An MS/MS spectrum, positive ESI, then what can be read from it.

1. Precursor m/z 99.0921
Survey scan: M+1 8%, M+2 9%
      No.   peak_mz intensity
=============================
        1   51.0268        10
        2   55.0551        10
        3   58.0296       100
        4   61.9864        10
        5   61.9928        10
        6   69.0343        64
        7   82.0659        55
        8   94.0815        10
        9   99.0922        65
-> Losses from the precursor: NH3 to 82.0659. Composition C5H11N2+; not identified further. A better scan would help confirm this. Some main peaks are unassigned, so the spectrum may be mixed. Eluted at 16.6 min. Energy setting: 35.

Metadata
Source: Bacteroides thetaiotaomicron
Mass spectrometer: Thermo Q-Exactive HF
Run details: material: microbial cells; treatment: 13C-labelled inulin tracer; time: 24 h; strain: ATCC 29148; method: HILIC-HRMS
Title: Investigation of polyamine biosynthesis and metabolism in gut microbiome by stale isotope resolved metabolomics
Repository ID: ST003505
